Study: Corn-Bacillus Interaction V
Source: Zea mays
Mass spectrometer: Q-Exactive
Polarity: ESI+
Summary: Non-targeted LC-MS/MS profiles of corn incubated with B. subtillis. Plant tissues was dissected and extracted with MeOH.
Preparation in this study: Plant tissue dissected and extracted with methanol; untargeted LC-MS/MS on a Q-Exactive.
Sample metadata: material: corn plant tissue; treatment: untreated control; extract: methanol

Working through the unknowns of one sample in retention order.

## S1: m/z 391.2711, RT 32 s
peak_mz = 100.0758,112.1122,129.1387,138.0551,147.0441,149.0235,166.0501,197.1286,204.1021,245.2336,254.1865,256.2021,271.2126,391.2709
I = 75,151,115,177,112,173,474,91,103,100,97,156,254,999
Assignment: Tentative composition C21H35N4O3+.
Peaks:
  100.0758: C5H10NO+
  112.1122: C7H14N+
  129.1387: C7H17N2+
  138.0551: C7H8NO2+
  147.0441: C9H7O2+
  149.0235: C8H5O3+
  166.0501: C8H8NO3+
  197.1286: C10H17N2O2+
  204.1021: C12H14NO2+
  245.2336: C12H29N4O+
  254.1865: C13H24N3O2+
  256.2021: C13H26N3O2+
  271.2126: C13H27N4O2+
  391.2709: precursor

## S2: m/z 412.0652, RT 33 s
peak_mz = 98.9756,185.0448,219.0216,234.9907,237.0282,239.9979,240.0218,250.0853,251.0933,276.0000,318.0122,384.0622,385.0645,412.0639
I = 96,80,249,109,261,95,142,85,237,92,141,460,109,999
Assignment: Tentative composition C15H19KNO10+. Another ion of the same compound would help confirm this.

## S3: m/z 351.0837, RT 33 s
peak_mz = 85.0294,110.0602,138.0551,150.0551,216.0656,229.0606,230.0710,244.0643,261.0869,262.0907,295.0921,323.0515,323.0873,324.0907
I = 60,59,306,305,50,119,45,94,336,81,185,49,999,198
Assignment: Mass differences fit CO to 323.0873. Fragments with one fitting formula: 85.0294 C4H5O2+.

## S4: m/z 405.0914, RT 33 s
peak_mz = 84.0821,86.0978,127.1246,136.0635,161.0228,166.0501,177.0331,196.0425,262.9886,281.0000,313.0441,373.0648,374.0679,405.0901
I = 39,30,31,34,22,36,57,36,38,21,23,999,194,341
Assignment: Mass differences fit CH4O to 373.0648. Ranked ion formulas (unconfirmed): C22H17N2O4S+ (score 0.12, explains 69%).

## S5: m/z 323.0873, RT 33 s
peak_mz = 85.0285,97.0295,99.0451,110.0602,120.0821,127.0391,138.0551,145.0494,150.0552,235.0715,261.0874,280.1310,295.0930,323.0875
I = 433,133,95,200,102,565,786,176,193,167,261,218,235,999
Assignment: Mass differences fit CO to 295.0930. Ranked ion formulas (unconfirmed): C14H15N2O7+ (score 0.52, explains 77%). If right, neutral C14H14N2O7, [M+H]+. If C14H15N2O7+: assigned ions: 295.0930 C13H15N2O6+, 261.0874 C13H13N2O4+, 235.0715 C11H11N2O4+, 150.0552 C8H8NO2+, 145.0494 C6H9O4+, 138.0551 C7H8NO2+, 127.0391 C6H7O3+, 110.0602 C6H8NO+, 99.0451 C5H7O2+, 97.0295 C5H5O2+, 85.0285 C4H5O2+.

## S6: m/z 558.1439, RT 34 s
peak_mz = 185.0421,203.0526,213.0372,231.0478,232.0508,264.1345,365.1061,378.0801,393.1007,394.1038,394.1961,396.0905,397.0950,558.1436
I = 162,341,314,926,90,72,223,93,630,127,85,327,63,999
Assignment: C21H29NNaO15+; most likely C21H29NO15 as [M+Na]+. No structure assigned.
Peaks:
  185.0421: C6H10NaO5+
  203.0526: C6H12NaO6+
  213.0372: C7H10NaO6+
  231.0478: C7H12NaO7+
  264.1345: C16H19NNaO+
  378.0801: C15H17NNaO9+
  396.0905: C15H19NNaO10+
  558.1436: precursor

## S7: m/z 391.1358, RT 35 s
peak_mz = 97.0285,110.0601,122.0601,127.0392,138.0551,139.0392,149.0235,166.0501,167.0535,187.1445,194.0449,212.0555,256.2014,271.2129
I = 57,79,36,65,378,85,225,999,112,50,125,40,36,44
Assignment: Tentatively DIMBOA + O-Hex, COc1ccc2c(c1)OC(OC1OC(CO)C(O)C(O)C1O)C(=O)N2O or a related isomer (C15H19NO10, [M+NH4]+).
Possible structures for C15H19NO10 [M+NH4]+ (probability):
  DIMBOA + O-Hex, COc1ccc2c(c1)OC(OC1OC(CO)C(O)C(O)C1O)C(=O)N2O: 0.69
  COc1ccc2c(c1)OC(O)C(=O)N2OC1OC(CO)C(O)C(O)C1O: 0.04
  none of these: 0.27
Peaks:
  97.0285: C5H5O2+
  110.0601: C6H8NO+
  127.0392: C6H7O3+
  138.0551: C7H8NO2+
  139.0392: C7H7O3+
  149.0235: C8H5O3+
  166.0501: C8H8NO3+
  187.1445: C9H19N2O2+
  194.0449: C9H8NO4+

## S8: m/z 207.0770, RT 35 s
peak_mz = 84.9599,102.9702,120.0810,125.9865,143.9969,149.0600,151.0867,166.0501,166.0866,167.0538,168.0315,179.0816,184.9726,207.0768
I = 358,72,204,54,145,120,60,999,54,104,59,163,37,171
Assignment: Tentative composition C10H11N2O3+. A better scan would help confirm this.
Peaks:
  120.0810: C8H10N+ (C2HNO3 lost)
  149.0600: C9H9O2+ (CH2N2O lost)
  151.0867: C8H11N2O+ (C2O2 lost)
  166.0501: C8H8NO3+ (C2H3N lost)
  179.0816: C9H11N2O2+ (CO lost)
  207.0768: precursor

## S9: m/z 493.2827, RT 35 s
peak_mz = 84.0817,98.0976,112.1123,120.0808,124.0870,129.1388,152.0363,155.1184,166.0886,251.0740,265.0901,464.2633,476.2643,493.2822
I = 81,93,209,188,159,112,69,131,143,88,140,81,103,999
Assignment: Tentative composition C28H37N4O4+.
Possible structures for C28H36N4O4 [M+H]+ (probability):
  O=C1C2c3cc(ccc3OC2c2ccc(O)cc2)C2CC(O)=NCCCN1CCCCNCCCN2: 0.19
  O=C1CC2NCCCNCCCCN(CCCN1)C(=O)C=Cc1ccc(O)c(c1)Oc1ccc2cc1: 0.12
  none of these: 0.69
Peaks:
  84.0817: C5H10N+
  112.1123: C7H14N+
  120.0808: C8H10N+
  124.0870: C6H10N3+
  129.1388: C7H17N2+
  155.1184: C8H15N2O+
  265.0901: C20H11N+•
  493.2822: precursor

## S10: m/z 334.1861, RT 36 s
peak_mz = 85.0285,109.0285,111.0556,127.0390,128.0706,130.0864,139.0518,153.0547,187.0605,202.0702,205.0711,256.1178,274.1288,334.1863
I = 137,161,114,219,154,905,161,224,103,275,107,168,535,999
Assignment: Fragments with one fitting formula: 111.0556 C5H7N2O+, 85.0285 C4H5O2+.

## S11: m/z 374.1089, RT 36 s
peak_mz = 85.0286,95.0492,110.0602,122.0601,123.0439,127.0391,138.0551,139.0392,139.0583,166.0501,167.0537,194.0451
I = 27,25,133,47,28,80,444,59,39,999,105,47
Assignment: Likely DIMBOA + O-Hex, COc1ccc2c(c1)OC(OC1OC(CO)C(O)C(O)C1O)C(=O)N2O or a close isomer (C15H19NO10, [M+H]+).
Possible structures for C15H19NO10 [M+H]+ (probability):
  DIMBOA + O-Hex, COc1ccc2c(c1)OC(OC1OC(CO)C(O)C(O)C1O)C(=O)N2O: 0.72
  COc1ccc2c(c1)ON(O)C(=O)C2OC1OC(CO)C(O)C(O)C1O: 0.07
  none of these: 0.21
Peaks:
  110.0602: C6H8NO+
  122.0601: C7H8NO+
  127.0391: C6H7O3+
  138.0551: C7H8NO2+
  139.0392: C7H7O3+
  166.0501: C8H8NO3+
  194.0451: C9H8NO4+

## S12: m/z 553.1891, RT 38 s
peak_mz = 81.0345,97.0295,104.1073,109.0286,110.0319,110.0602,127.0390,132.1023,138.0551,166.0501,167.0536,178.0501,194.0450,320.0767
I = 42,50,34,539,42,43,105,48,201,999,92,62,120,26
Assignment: Tentative composition C21H33N2O15+.
Peaks:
  81.0345: C5H5O+
  97.0295: C5H5O2+
  109.0286: C6H5O2+
  110.0602: C6H8NO+
  127.0390: C6H7O3+
  132.1023: C6H14NO2+
  138.0551: C7H8NO2+
  166.0501: C8H8NO3+
  178.0501: C9H8NO3+
  194.0450: C9H8NO4+

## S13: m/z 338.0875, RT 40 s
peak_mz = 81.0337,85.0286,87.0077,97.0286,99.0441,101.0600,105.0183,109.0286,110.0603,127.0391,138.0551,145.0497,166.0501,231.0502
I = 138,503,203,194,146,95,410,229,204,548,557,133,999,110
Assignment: Tentative composition C15H16NO8+.
Peaks:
  81.0337: C5H5O+
  85.0286: C4H5O2+
  87.0077: C3H3O3+
  97.0286: C5H5O2+
  99.0441: C5H7O2+
  101.0600: C5H9O2+
  105.0183: C3H5O4+
  109.0286: C6H5O2+
  110.0603: C6H8NO+
  127.0391: C6H7O3+
  138.0551: C7H8NO2+
  145.0497: C6H9O4+
  166.0501: C8H8NO3+
  231.0502: C9H11O7+

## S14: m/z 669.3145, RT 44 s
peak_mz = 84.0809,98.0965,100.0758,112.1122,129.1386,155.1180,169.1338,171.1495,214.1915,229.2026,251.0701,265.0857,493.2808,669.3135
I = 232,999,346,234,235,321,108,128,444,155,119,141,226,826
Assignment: C34H45N4O10+; most likely C34H44N4O10 as [M+H]+. No structure assigned.
Peaks:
  84.0809: C5H10N+
  98.0965: C6H12N+
  100.0758: C5H10NO+
  112.1122: C7H14N+
  129.1386: C7H17N2+
  155.1180: C8H15N2O+
  169.1338: C9H17N2O+
  171.1495: C9H19N2O+
  214.1915: C11H24N3O+
  229.2026: C11H25N4O+
  251.0701: C16H11O3+
  265.0857: C17H13O3+
  493.2808: C28H37N4O4+
  669.3135: precursor

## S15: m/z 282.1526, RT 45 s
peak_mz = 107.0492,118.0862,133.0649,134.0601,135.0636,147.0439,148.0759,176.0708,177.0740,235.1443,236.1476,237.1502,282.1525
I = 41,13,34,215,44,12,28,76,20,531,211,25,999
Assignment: Tentative composition C14H21N2O4+. What was isolated is the M+1 isotope of that ion.

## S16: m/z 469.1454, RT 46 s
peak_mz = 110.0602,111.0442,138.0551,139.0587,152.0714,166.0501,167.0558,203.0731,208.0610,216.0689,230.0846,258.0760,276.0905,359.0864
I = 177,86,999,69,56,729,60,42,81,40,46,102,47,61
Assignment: Reads as metal adduct ion.

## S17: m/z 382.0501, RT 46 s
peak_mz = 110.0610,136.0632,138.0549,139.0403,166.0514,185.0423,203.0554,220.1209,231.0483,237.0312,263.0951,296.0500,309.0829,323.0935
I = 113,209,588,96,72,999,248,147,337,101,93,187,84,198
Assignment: Mass differences fit C3H2O3 to 296.0500. Fragments with one fitting formula: 110.0610 C6H8NO+.

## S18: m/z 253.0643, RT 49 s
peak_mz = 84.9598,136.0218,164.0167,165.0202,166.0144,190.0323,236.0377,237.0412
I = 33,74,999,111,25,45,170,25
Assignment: Tentative composition C11H13N2O3S+. Class: Carboxylic acids and derivatives.
Peaks:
  136.0218: C7H6NS+
  164.0167: C8H6NOS+ (C3H7NO2 lost)
  190.0323: C10H8NOS+ (CH5NO2 lost)
  236.0377: C11H10NO3S+ (NH3 lost)

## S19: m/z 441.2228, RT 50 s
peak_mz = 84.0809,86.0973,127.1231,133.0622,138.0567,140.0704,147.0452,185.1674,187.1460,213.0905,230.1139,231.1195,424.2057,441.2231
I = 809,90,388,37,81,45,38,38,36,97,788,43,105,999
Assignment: Fragments with one fitting formula: 127.1231 C7H15N2+, 86.0973 C5H12N+, 84.0809 C5H10N+.

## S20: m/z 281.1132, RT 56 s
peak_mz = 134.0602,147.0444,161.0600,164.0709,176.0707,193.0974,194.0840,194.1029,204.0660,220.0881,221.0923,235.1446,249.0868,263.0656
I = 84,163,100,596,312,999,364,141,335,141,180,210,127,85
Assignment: Tentative composition C13H17N2O5+.
Peaks:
  134.0602: C8H8NO+
  147.0444: C9H7O2+
  161.0600: C10H9O2+
  164.0709: C9H10NO2+
  176.0707: C10H10NO2+
  193.0974: C10H13N2O2+ (C3H4O3 lost)
  204.0660: C11H10NO3+ (C2H7NO2 lost)
  221.0923: C11H13N2O3+ (C2H4O2 lost)
  249.0868: C12H13N2O4+ (CH4O lost)

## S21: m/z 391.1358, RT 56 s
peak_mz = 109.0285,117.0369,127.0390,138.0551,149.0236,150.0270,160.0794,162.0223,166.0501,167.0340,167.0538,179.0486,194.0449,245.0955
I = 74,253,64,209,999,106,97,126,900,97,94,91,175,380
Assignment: Tentatively DIMBOA + O-Hex, COc1ccc2c(c1)OC(OC1OC(CO)C(O)C(O)C1O)C(=O)N2O or a related isomer (C15H19NO10, [M+NH4]+).
Possible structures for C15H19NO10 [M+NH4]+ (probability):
  DIMBOA + O-Hex, COc1ccc2c(c1)OC(OC1OC(CO)C(O)C(O)C1O)C(=O)N2O: 0.67
  COc1ccc2c(c1)OC(O)C(=O)N2OC1OC(CO)C(O)C(O)C1O: 0.04
  none of these: 0.29
Peaks:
  109.0285: C6H5O2+
  127.0390: C6H7O3+
  138.0551: C7H8NO2+
  149.0236: C8H5O3+
  166.0501: C8H8NO3+
  167.0340: C8H7O4+
  179.0486: C13H7O+
  194.0449: C9H8NO4+

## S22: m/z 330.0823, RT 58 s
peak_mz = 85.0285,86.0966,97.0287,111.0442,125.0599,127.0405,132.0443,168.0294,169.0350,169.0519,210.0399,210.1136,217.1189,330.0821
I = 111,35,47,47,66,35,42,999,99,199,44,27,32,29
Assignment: Tentative composition C13H16NO9+.
Peaks:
  85.0285: C4H5O2+
  97.0287: C5H5O2+
  111.0442: C6H7O2+
  125.0599: C7H9O2+
  132.0443: C8H6NO+
  168.0294: C7H6NO4+
  169.0519: C11H7NO+•
  210.0399: C9H8NO5+
  330.0821: precursor

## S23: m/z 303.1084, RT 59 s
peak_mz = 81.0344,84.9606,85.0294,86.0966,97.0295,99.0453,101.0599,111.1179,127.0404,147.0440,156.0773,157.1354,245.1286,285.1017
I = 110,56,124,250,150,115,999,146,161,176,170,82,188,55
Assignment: Fragments with one fitting formula: 111.1179 C8H15+, 97.0295 C5H5O2+, 86.0966 C5H12N+, 85.0294 C4H5O2+, 81.0344 C5H5O+. Ranked ion formulas (unconfirmed): C14H15N4O4+ (score 0.37, explains 64%).

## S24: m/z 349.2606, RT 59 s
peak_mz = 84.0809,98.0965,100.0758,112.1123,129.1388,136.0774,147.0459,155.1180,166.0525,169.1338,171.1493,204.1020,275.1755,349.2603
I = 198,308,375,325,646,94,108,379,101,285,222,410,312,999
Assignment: Tentative composition C19H33N4O2+.
Possible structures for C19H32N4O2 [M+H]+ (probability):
  8-(4-hydroxyphenyl)-1,5,9,13-tetrazacycloheptadecan-6-one, OC1=NCCCNCCCCNCCCNC(c2ccc(O)cc2)C1 (in silico): 0.09
  8-(3-hydroxyphenyl)-1,5,9,13-tetrazacycloheptadecan-6-one, O=C1CC(c2cccc(O)c2)NCCCNCCCCNCCCN1: 0.04
  NCCCNCCCCNCCCNC(=O)C=Cc1ccc(O)cc1 (in silico): 0.03
  none of these: 0.84
Peaks:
  84.0809: C5H10N+
  98.0965: C6H12N+
  100.0758: C5H10NO+
  112.1123: C7H14N+
  129.1388: C7H17N2+
  155.1180: C8H15N2O+
  166.0525: C11H6N2+•
  169.1338: C9H17N2O+
  171.1493: C9H19N2O+
  204.1020: C12H14NO2+
  275.1755: C16H23N2O2+ (C3H10N2 lost)
  349.2603: precursor

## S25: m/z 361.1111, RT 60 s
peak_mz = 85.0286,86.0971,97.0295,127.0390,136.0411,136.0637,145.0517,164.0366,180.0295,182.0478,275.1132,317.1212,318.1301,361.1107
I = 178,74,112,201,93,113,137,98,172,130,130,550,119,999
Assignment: Mass differences fit CO2 to 317.1212. Fragments with one fitting formula: 97.0295 C5H5O2+, 86.0971 C5H12N+, 85.0286 C4H5O2+.

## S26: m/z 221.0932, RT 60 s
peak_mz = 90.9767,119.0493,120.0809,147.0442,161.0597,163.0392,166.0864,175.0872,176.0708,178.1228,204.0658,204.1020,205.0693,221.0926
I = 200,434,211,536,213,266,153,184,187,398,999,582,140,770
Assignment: Tentative composition C11H13N2O3+.
Possible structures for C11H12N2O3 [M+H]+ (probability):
  5-hydroxy-l-tryptophan, NC(Cc1c[nH]c2ccc(O)cc12)C(=O)O: 0.21
  none of these: 0.79
Peaks:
  119.0493: C8H7O+
  120.0809: C8H10N+
  147.0442: C9H7O2+ (C2H6N2O lost)
  161.0597: C10H9O2+ (CH4N2O lost)
  163.0392: C9H7O3+ (C2H6N2 lost)
  166.0864: C9H12NO2+ (C2HNO lost)
  175.0872: C10H11N2O+ (CH2O2 lost)
  176.0708: C10H10NO2+ (CH3NO lost)
  204.0658: C11H10NO3+ (NH3 lost)
  221.0926: precursor

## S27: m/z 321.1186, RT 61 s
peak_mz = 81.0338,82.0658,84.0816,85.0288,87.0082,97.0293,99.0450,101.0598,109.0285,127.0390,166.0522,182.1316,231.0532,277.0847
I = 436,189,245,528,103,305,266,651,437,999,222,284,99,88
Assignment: Fragments with one fitting formula: 99.0450 C5H7O2+, 97.0293 C5H5O2+, 87.0082 C3H3O3+, 85.0288 C4H5O2+, 84.0816 C5H10N+, 82.0658 C5H8N+, 81.0338 C5H5O+.

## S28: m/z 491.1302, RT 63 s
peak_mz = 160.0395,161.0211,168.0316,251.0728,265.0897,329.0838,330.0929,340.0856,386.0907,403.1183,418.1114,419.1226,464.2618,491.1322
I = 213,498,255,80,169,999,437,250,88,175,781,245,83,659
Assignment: No confident match or formula.

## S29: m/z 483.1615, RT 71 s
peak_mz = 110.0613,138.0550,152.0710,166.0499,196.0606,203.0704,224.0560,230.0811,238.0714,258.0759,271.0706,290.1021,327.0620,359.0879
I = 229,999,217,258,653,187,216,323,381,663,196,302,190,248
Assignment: Tentative composition C21H27N2O11+.
Peaks:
  138.0550: C7H8NO2+
  152.0710: C8H10NO2+
  166.0499: C8H8NO3+
  196.0606: C9H10NO4+
  203.0704: C12H11O3+
  224.0560: C10H10NO5+
  230.0811: C13H12NO3+
  238.0714: C11H12NO5+
  258.0759: C14H12NO4+
  271.0706: C14H11N2O4+
  290.1021: C15H16NO5+
